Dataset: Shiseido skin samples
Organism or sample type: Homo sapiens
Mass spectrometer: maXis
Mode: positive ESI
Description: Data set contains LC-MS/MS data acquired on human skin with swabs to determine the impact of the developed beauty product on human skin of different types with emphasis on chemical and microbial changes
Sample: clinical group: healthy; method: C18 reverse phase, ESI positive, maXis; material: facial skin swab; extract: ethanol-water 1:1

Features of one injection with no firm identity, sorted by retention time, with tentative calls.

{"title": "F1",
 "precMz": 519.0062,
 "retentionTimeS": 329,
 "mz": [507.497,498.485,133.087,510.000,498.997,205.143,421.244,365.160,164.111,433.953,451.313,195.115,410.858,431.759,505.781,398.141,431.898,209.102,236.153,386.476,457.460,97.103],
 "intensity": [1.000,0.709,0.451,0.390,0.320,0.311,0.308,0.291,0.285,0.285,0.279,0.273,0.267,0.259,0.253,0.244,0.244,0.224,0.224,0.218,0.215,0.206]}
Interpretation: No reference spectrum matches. No confident formula. Neutral losses: HF to 498.997. By mass alone: 97.103 C7H13+.

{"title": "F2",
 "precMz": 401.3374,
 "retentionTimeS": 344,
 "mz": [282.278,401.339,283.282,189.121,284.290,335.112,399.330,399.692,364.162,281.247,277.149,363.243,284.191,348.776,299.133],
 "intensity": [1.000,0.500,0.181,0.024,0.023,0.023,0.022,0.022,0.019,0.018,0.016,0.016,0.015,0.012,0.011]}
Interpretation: Tentatively CCCCCCCCCCCCCCCC(=O)NCCN(CCO)CC(=O)O or a related isomer (C22H44N2O4, [M+H]+). Class: Carboxylic acids and derivatives. A better scan would help confirm this.
Assigned peaks: 282.278 C18H36NO+ loss of C4H9NO3; 401.339 C22H45N2O4+ precursor
Ranked candidates for C22H44N2O4 [M+H]+: CCCCCCCCCCCCCCCC(=O)NCCN(CCO)CC(=O)O: 62%; something else: 38%

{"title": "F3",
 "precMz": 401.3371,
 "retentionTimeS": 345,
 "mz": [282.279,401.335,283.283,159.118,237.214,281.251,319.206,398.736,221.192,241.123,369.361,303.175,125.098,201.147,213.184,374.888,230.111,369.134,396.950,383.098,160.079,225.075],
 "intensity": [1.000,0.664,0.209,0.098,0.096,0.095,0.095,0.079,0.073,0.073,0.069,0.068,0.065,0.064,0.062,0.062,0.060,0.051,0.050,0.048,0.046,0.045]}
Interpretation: Tentatively CCCCCCCCCCCCCCCC(=O)NCCN(CCO)CC(=O)O or a related isomer (C22H44N2O4, [M+H]+). Class: Carboxylic acids and derivatives. A better scan would help confirm this.
Assigned peaks: 125.098 C8H13O+; 159.118 C12H15+; 201.147 C11H21O3+; 213.184 C13H25O2+ loss of C9H20N2O2; 281.251 C18H33O2+ loss of C4H12N2O2; 282.279 C18H36NO+ loss of C4H9NO3; 401.335 C22H45N2O4+ precursor
Ranked candidates for C22H44N2O4 [M+H]+: CCCCCCCCCCCCCCCC(=O)NCCN(CCO)CC(=O)O: 57%; something else: 43%

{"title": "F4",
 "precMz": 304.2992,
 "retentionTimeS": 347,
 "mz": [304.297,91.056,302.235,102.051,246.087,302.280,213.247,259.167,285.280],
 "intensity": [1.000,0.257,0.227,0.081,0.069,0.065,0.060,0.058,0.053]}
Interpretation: Ion formula C21H38N+; adduct and structure open. A better scan would help confirm this.

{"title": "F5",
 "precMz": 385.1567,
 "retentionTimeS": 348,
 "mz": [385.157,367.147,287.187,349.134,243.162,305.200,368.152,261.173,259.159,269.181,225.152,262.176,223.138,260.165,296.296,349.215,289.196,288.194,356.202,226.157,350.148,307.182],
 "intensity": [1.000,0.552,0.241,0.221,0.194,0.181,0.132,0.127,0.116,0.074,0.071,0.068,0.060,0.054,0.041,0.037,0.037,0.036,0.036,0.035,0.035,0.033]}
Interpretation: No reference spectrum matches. Formula candidates: C21H25N2O3S+ (score 0.32, explains 80%). Neutral losses: H2O to 367.147, 2 H2O to 349.134, SO3 to 305.200.

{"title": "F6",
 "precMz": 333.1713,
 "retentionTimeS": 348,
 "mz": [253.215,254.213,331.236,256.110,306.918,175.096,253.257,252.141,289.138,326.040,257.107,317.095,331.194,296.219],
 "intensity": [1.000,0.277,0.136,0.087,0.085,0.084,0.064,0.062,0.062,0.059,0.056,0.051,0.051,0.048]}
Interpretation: Tentatively C12-ae1s (tentative), CCCCCCCCCCCCOCCOS(=O)(=O)O or a related isomer (C14H30O5S, [M+Na]+). Class: Organic sulfuric acids and derivatives. A better scan would help confirm this.
Assigned peaks: 175.096 C8H15O4+ loss of C6H15NaOS; 253.215 C14H30NaO2+ loss of SO3
Ranked candidates for C14H30O5S [M+Na]+: C12-ae1s (tentative), CCCCCCCCCCCCOCCOS(=O)(=O)O: 59%; something else: 41%

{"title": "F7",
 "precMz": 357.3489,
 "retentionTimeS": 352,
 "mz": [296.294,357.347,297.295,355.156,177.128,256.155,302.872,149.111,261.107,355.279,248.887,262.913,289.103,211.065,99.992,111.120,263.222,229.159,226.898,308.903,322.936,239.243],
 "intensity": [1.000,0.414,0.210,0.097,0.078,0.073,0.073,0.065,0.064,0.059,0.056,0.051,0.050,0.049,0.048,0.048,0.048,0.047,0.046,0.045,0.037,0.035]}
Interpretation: Tentatively 3-(hexadecanoylamino)-N,N-dimethylpropan-1-amine oxide, CCCCCCCCCCCCCCCC(=O)NCCC[N+](C)(C)[O-] or a related isomer (C21H44N2O2, [M+H]+). A better scan would help confirm this.
Assigned peaks: 177.128 C12H17O+ loss of C9H28N2O; 296.294 C19H38NO+ loss of C2H7NO; 357.347 C21H45N2O2+ precursor
Ranked candidates for C21H44N2O2 [M+H]+: 3-(hexadecanoylamino)-N,N-dimethylpropan-1-amine oxide, CCCCCCCCCCCCCCCC(=O)NCCC[N+](C)(C)[O-]: 56%; something else: 44%

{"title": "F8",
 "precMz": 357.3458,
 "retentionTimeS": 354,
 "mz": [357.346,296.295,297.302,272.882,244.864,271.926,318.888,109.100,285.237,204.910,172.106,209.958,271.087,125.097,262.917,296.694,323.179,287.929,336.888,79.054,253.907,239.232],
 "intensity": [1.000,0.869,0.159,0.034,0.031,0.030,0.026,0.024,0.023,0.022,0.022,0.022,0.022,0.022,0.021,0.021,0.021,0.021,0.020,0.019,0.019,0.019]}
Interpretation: Ion formula probably C21H45N2O2+.
Assigned peaks: 296.295 C19H38NO+ loss of C2H7NO; 357.346 C21H45N2O2+ precursor
Ranked candidates for C21H44N2O2 [M+H]+: 3-(hexadecanoylamino)-N,N-dimethylpropan-1-amine oxide, CCCCCCCCCCCCCCCC(=O)NCCC[N+](C)(C)[O-]: 13%; N-[3-(2-hydroxyethylamino)propyl]hexadecanamide, CCCCCCCCCCCCCCCC(=O)NCCCNCCO: 8%; N-[2-(2-hydroxyethylamino)ethyl]heptadecanamide, CCCCCCCCCCCCCCCCC(=O)NCCNCCO: 6%; something else: 73%
